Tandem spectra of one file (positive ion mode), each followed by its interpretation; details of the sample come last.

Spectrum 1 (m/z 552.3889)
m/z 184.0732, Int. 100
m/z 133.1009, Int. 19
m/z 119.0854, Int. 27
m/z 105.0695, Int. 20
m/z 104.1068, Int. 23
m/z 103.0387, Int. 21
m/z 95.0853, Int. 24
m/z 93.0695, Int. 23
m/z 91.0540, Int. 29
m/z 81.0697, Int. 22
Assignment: Low-mass fragments fit 133.1009 C10H13+, 119.0854 C9H11+, 105.0695 C8H9+, 104.1068 C5H14NO+, 103.0387 C4H7O3+, 95.0853 C7H11+, 93.0695 C7H9+, 91.0540 C7H7+, 81.0697 C6H9+. Possible markers: 104.1068 (choline), 91.0540 (benzyl or tropylium). Formula: undetermined. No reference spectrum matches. RT 17.3 min.

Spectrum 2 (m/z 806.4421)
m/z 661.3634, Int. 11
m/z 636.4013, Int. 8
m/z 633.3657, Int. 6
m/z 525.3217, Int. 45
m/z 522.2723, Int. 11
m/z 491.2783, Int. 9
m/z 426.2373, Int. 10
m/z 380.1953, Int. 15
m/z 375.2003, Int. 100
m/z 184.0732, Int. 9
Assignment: Tentative composition C40H61N7NaO9+. A better scan would help confirm this. RT 17.4 min.
Peak formulas, by exact mass: 184.0732 = C10H11NNaO+; 522.2723 = C31H37N3NaO3+; 661.3634 = C31H52N5NaO9+•

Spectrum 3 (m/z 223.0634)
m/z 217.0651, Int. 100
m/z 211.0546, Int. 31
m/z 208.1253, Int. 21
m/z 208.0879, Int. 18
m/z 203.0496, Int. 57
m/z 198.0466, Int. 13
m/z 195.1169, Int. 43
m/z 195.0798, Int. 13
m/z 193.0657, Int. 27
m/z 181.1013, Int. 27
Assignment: Formula: undetermined. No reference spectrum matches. RT 17.5 min.

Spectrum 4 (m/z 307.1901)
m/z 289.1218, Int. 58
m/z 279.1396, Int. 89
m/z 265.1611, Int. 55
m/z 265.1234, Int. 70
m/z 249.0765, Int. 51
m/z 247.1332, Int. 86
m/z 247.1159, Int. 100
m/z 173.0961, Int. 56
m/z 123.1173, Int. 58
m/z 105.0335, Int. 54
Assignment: Tentative composition C18H27O4+. RT 17.5 min.

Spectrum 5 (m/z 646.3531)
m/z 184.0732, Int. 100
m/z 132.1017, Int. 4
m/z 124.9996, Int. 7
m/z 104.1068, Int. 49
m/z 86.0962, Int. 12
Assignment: Low-mass fragments fit 104.1068 C5H14NO+, 86.0962 C5H12N+. Possible markers: 104.1068 (choline). Formula: undetermined. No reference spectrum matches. RT 17.6 min.

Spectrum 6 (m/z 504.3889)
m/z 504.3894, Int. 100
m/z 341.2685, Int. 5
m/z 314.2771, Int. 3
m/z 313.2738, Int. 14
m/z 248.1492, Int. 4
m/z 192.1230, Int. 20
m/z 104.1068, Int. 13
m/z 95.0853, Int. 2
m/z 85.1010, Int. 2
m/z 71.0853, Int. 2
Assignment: Candidate ion formulas, none certain: C27H54NO7+ (88% of fragment height). Under C27H54NO7+: assigned ions: 341.2685 C20H37O4+, 313.2738 C19H37O3+, 248.1492 C11H22NO5+, 192.1230 C8H18NO4+, 95.0853 C7H11+, 85.1010 C6H13+, 71.0853 C5H11+. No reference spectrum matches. RT 17.6 min.

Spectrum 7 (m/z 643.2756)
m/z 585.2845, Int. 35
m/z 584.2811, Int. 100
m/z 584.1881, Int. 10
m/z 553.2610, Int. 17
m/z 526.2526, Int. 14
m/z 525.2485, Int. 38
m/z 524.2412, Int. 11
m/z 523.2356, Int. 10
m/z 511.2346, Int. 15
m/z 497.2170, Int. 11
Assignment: Tentative composition C35H39N4O8+. A better scan would help confirm this. RT 17.6 min.

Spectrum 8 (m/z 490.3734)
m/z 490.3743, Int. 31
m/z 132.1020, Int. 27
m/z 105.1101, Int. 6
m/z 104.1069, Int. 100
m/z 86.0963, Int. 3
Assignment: [M+H]+ of C26H51NO7; probably LDGCC 16:0, CCCCCCCCCCCCCCCC(=O)OCC(O)COC(OCC[N+](C)(C)C)C(=O)[O-] or a near isomer. RT 17.8 min.
Peak formulas, by exact mass: 104.1069 = C5H14NO+; 132.1020 = C6H14NO2+; 490.3743 = precursor
Candidates for C26H51NO7 [M+H]+, with the chance of each: 0.84 LDGCC 16:0, CCCCCCCCCCCCCCCC(=O)OCC(O)COC(OCC[N+](C)(C)C)C(=O)[O-]; 0.16 not listed

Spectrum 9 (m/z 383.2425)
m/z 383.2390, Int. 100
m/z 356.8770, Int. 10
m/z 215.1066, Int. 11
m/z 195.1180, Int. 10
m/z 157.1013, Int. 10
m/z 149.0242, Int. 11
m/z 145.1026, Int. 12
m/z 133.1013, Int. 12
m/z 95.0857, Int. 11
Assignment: Tentative composition C21H35O6+. RT 17.8 min.
Peak formulas, by exact mass: 95.0857 = C7H11+; 133.1013 = C10H13+; 149.0242 = C8H5O3+; 157.1013 = C12H13+; 383.2390 = precursor
Candidates for C21H34O6 [M+H]+, with the chance of each: 0.27 Sarcostin, CC(O)C1(O)CCC2(O)C3(O)CC=C4CC(O)CCC4(C)C3CC(O)C12C; 0.07 CC12CCC(O)CC1C(O)CC1C2C(=O)CC2(C)C1CCC2(O)C(O)CO; 0.66 not listed

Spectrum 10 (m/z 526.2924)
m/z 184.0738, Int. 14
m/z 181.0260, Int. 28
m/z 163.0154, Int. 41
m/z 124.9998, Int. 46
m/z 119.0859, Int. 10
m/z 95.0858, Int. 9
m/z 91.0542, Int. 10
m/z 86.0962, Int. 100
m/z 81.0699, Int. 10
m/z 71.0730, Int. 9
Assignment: Tentative composition C27H45NO7P+. Likely class: Glycerophospholipids. RT 17.9 min.
Peak formulas, by exact mass: 81.0699 = C6H9+; 86.0962 = C5H12N+; 91.0542 = C7H7+; 95.0858 = C7H11+; 119.0859 = C9H11+; 124.9998 = C2H6O4P+; 163.0154 = C5H8O4P+; 181.0260 = C5H10O5P+; 184.0738 = C5H15NO4P+

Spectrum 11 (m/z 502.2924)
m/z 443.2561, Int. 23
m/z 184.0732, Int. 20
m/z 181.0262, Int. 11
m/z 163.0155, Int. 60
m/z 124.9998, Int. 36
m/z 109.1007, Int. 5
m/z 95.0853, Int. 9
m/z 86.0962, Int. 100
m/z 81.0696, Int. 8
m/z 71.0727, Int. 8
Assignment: Ion C25H45NO7P+, likely [M+H]+ of C25H44NO7P; structure open. Likely class: Glycerophospholipids. RT 17.9 min.
Peak formulas, by exact mass: 81.0696 = C6H9+; 86.0962 = C5H12N+; 95.0853 = C7H11+; 109.1007 = C8H13+; 124.9998 = C2H6O4P+; 163.0155 = C5H8O4P+; 181.0262 = C5H10O5P+; 184.0732 = C5H15NO4P+; 443.2561 = C23H40O6P+ (loss of C2H5NO)
Candidates for C25H44NO7P [M+H]+, with the chance of each: 0.08 C[N+](C)(C)CCOP(=O)([O-])OCC(O)COC(=O)CCCCCCCCCCc1ccccc1 (in silico); 0.92 not listed

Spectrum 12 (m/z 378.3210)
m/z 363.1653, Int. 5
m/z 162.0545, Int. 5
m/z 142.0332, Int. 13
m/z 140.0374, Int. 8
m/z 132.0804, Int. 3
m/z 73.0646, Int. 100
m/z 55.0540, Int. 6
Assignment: Tentative composition C20H44NO5+. A better scan would help confirm this. RT 18.0 min.
Peak formulas, by exact mass: 55.0540 = C4H7+; 73.0646 = C4H9O+

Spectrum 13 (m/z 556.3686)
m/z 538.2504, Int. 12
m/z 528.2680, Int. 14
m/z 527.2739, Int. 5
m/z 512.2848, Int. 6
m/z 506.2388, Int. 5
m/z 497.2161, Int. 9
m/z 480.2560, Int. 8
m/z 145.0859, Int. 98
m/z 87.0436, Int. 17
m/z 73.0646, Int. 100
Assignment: Ion C26H54NO11+, likely [M+NH4]+ of C26H50O11; structure open. RT 18.0 min.
Peak formulas, by exact mass: 73.0646 = C4H9O+; 87.0436 = C4H7O2+; 145.0859 = C7H13O3+

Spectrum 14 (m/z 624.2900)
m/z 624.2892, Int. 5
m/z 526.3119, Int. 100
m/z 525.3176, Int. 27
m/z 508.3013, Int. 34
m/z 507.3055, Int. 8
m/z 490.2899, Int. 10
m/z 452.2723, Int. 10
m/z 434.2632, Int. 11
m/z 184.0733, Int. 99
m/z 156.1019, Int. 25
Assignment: Neutral losses: H3PO4 to 526.3119. Low-mass fragments fit 156.1019 C8H14NO2+. Formula: undetermined. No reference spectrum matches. RT 18.1 min.

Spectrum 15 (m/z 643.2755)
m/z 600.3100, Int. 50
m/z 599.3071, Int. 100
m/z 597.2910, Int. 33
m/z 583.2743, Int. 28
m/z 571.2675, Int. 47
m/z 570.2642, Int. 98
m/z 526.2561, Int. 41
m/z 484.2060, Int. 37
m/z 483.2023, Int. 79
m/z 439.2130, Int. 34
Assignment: Tentative composition C35H39N4O8+. RT 18.2 min.

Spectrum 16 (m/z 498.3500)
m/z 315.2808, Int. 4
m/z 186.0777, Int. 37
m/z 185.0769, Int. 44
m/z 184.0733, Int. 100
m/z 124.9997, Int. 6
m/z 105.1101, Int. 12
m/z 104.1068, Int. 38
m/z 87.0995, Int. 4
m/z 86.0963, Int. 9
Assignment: Low-mass fragments fit 104.1068 C5H14NO+, 86.0963 C5H12N+. Possible markers: 104.1068 (choline). Formula: undetermined. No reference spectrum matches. RT 18.2 min.

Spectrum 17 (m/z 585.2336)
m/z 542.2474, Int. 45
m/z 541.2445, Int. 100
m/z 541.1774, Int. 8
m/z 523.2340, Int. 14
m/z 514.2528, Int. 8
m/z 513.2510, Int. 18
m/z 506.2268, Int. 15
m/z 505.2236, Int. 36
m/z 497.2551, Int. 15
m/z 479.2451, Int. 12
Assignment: Ion C32H33N4O7+, likely [M+H]+ of C32H32N4O7; structure open. RT 18.4 min.
Peak formulas, by exact mass: 479.2451 = C30H31N4O2+; 497.2551 = C30H33N4O3+ (loss of C2O4); 505.2236 = C31H29N4O3+ (loss of CH4O4); 523.2340 = C31H31N4O4+ (loss of CH2O3); 541.2445 = C31H33N4O5+ (loss of CO2)

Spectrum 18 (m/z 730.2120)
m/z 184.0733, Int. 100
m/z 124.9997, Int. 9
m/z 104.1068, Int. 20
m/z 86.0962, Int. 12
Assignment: Low-mass fragments fit 104.1068 C5H14NO+, 86.0962 C5H12N+. Possible markers: 104.1068 (choline). Candidate ion formulas, none certain: C36H37NNaO14+ (96% of fragment height). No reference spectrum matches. RT 18.4 min.

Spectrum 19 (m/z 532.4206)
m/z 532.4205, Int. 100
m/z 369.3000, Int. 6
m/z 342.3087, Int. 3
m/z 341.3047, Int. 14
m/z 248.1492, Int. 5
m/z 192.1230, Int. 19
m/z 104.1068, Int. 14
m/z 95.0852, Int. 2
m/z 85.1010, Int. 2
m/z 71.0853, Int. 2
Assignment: Candidate ion formulas, none certain: C29H58NO7+ (88% of fragment height). Under C29H58NO7+: assigned ions: 369.3000 C22H41O4+, 341.3047 C21H41O3+, 248.1492 C11H22NO5+, 192.1230 C8H18NO4+, 95.0852 C7H11+, 85.1010 C6H13+, 71.0853 C5H11+. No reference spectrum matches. RT 18.4 min.

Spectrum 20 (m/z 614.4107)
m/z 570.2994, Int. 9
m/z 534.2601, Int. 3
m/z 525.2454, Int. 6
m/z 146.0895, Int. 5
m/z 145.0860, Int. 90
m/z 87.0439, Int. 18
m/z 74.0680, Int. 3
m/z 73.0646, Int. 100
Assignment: Ion C29H60NO12+, likely [M+NH4]+ of C29H56O12; structure open. RT 18.6 min.
Peak formulas, by exact mass: 73.0646 = C4H9O+; 87.0439 = C4H7O2+; 145.0860 = C7H13O3+

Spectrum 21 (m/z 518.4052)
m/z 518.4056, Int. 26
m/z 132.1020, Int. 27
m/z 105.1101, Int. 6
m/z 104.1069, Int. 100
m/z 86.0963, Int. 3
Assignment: Tentatively LDGCC 18:0, CCCCCCCCCCCCCCCCCC(=O)OCC(O)COC(OCC[N+](C)(C)C)C(=O)[O-] or a related isomer (C28H55NO7, [M+H]+). RT 18.6 min.
Peak formulas, by exact mass: 104.1069 = C5H14NO+; 132.1020 = C6H14NO2+; 518.4056 = precursor
Candidates for C28H55NO7 [M+H]+, with the chance of each: 0.63 LDGCC 18:0, CCCCCCCCCCCCCCCCCC(=O)OCC(O)COC(OCC[N+](C)(C)C)C(=O)[O-]; 0.37 not listed

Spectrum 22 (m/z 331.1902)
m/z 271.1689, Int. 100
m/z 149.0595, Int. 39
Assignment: Ion C20H27O4+, likely [M+H]+ of C20H26O4; structure open. RT 18.7 min.
Peak formulas, by exact mass: 149.0595 = C9H9O2+; 271.1689 = C18H23O2+ (loss of C2H4O2)
Candidates for C20H26O4 [M+H]+, with the chance of each: 0.16 COC(=O)C1(C)CCCC2(C)c3cc(OC)c(C=O)cc3CCC12; 0.84 not listed

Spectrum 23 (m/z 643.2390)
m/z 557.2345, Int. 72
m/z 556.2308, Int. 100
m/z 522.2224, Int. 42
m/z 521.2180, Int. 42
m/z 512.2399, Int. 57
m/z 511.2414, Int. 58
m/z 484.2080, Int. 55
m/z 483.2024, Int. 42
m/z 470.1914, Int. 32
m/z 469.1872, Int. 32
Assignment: Ion C34H35N4O9+, likely [M+H]+ of C34H34N4O9; structure open. A better scan would help confirm this. RT 18.7 min.
Peak formulas, by exact mass: 469.1872 = C27H25N4O4+; 470.1914 = C24H28N3O7+; 484.2080 = C25H30N3O7+; 512.2399 = C30H32N4O4+•; 522.2224 = C28H32N3O7+

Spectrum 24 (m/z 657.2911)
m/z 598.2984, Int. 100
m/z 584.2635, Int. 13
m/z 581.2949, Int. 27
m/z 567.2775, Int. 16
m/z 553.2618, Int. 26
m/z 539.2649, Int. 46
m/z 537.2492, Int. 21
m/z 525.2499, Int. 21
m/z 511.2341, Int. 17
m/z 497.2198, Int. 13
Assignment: Tentative composition C36H41N4O8+. RT 18.8 min.

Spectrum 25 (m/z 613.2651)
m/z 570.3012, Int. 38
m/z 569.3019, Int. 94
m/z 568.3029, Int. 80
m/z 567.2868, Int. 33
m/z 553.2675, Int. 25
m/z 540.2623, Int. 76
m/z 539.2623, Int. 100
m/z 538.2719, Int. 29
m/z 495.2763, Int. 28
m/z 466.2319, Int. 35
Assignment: Tentative composition C34H37N4O7+. A better scan would help confirm this. RT 18.8 min.

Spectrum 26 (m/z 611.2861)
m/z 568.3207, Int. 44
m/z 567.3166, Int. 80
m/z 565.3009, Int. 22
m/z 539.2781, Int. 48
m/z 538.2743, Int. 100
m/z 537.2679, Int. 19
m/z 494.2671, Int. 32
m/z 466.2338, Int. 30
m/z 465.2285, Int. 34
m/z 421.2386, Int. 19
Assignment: Composition C35H39N4O6+; not identified further. A better scan would help confirm this. RT 18.8 min.

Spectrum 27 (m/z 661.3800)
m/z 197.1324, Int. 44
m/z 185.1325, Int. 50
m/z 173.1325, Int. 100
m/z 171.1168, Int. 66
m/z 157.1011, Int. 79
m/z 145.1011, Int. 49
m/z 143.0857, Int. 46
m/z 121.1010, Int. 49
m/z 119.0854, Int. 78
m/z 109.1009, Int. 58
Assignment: Low-mass fragments fit 173.1325 C13H17+, 171.1168 C13H15+, 157.1011 C12H13+, 145.1011 C11H13+, 143.0857 C11H11+, 121.1010 C9H13+, 119.0854 C9H11+, 109.1009 C8H13+. Candidate ion formulas, none certain: C33H57O13+ (91% of fragment height). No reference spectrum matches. RT 18.9 min.

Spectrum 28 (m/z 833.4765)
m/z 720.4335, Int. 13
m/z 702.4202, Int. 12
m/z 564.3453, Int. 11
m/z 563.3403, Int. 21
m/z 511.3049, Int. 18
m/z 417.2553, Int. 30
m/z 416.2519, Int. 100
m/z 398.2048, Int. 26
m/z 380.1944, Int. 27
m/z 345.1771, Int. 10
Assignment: Ion C43H66N6NaO9+, likely [M+Na]+ of C43H66N6O9; structure open. A better scan would help confirm this. RT 18.9 min.
Peak formulas, by exact mass: 380.1944 = C20H27N3NaO3+; 398.2048 = C20H29N3NaO4+; 416.2519 = C21H35N3NaO4+; 564.3453 = C36H47NNaO3+; 720.4335 = C40H58N5O7+

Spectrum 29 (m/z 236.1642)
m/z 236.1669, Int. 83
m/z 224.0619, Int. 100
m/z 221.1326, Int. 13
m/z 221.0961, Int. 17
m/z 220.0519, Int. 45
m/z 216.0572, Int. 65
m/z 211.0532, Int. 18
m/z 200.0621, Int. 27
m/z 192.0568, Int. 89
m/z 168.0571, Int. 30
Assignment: Composition C14H22NO2+; not identified further. A better scan would help confirm this. RT 18.9 min.

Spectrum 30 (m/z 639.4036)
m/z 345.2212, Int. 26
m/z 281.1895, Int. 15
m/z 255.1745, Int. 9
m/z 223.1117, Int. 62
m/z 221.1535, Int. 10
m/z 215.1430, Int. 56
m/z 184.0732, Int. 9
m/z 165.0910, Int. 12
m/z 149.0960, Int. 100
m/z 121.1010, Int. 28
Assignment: Tentative composition C42H55O5+. RT 18.9 min.
Peak formulas, by exact mass: 121.1010 = C9H13+; 149.0960 = C10H13O+; 165.0910 = C10H13O2+; 215.1430 = C15H19O+; 221.1535 = C14H21O2+; 223.1117 = C16H15O+; 255.1745 = C18H23O+; 281.1895 = C20H25O+; 345.2212 = C25H29O+

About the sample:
Source given for the study: environmental samples
MS platform: Q Exactive
Preparation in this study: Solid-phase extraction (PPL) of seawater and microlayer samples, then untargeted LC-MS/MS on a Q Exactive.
Material: total organic matter
Setting: seaspray mesocosm
Extract: solid-phase extraction (PPL)
Dataset: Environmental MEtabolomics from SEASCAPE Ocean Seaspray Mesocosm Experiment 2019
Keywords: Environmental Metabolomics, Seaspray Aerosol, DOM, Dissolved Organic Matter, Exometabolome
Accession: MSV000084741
